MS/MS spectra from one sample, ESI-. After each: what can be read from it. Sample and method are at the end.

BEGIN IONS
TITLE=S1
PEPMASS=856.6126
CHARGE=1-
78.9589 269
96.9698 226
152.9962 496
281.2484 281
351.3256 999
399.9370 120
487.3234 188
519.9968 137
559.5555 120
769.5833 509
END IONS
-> Tentative composition C47H87NO10P-.

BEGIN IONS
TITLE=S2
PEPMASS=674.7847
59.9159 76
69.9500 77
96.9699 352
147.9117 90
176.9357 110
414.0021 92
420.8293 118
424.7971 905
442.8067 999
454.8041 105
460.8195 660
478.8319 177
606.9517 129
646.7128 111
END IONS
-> Reads as inorganic or metal-containing ion. Estimated probability 0.80.

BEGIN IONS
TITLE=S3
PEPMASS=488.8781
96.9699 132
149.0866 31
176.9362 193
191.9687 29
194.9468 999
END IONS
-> Reads as inorganic or metal-containing ion. Estimated probability 0.80.

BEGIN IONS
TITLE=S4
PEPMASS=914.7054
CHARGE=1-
77.0328 171
78.9588 319 O3P-
96.9696 400 H2O4P-
278.2325 167
281.2491 999 C18H33O2-
450.7602 189
626.3275 189
727.2034 190
728.7667 203
849.8253 192
END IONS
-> Tentative composition C55H97NO7P-. Estimated probability 0.56.

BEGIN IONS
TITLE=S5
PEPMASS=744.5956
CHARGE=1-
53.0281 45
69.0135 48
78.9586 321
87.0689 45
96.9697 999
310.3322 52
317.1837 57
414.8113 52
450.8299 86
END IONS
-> Candidate ion formulas, none certain: C42H83NO7P- (score 0.54, explains 63%). If C42H83NO7P-: fragment formulas: 96.9697 H2O4P-, 78.9586 O3P-.

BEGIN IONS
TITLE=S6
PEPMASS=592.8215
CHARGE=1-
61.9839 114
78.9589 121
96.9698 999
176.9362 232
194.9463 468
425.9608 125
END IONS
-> Reads as inorganic or metal-containing ion. Estimated probability 0.80.

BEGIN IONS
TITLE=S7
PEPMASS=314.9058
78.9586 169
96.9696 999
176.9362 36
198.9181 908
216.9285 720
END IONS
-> Reads as inorganic or metal-containing ion. Estimated probability 0.80.

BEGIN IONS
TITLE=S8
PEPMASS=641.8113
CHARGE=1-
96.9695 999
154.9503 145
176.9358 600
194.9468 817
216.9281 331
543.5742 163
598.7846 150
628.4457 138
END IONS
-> Reads as inorganic or metal-containing ion. Estimated probability 0.80.

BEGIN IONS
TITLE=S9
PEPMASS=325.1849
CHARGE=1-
83.0369 6
103.0405 5 C4H7O3-
183.0130 27 C8H7O3S-
258.1367 6
325.1845 999 C18H29O3S- (precursor)
END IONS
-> Tentative composition C18H29O3S-. Estimated probability 0.51.
Structure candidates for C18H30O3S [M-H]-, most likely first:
- Dodecylbenzenesulfonic acid, CCCCCCCCCCCCc1ccc(S(=O)(=O)O)cc1, p=0.30
- not listed, p=0.70

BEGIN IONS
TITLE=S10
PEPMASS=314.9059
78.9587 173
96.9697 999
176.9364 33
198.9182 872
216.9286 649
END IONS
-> Reads as inorganic or metal-containing ion. Estimated probability 0.80.

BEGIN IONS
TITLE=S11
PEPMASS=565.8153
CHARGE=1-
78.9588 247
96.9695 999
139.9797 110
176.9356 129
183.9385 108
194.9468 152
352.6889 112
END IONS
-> Reads as inorganic or metal-containing ion. Estimated probability 0.80.

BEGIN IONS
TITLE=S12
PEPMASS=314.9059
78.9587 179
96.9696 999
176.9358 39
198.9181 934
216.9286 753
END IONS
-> Reads as inorganic or metal-containing ion. Estimated probability 0.80.

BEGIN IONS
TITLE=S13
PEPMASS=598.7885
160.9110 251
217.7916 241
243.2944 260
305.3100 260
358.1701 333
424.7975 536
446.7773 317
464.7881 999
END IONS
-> Reads as inorganic or metal-containing ion. Estimated probability 0.65.

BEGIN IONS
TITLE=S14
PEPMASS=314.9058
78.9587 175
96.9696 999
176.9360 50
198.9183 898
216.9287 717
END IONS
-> Reads as inorganic or metal-containing ion. Estimated probability 0.80.

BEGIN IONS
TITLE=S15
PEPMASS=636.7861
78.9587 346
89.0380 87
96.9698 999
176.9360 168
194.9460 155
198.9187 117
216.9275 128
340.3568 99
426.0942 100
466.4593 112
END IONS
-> Reads as inorganic or metal-containing ion. Estimated probability 0.80.

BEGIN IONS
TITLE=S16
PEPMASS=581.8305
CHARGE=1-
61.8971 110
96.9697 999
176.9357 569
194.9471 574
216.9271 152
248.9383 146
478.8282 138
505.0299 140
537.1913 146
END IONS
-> Reads as inorganic or metal-containing ion. Estimated probability 0.65.

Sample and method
Source: Homo sapiens
Mass spectrometer: Thermo Q Exactive Orbitrap
Material: LNCaP AI cells
Extract: butanol-methanol (1:1)
Method: negative polarity, reversed-phase C18
Strain: LNCaP AI
Run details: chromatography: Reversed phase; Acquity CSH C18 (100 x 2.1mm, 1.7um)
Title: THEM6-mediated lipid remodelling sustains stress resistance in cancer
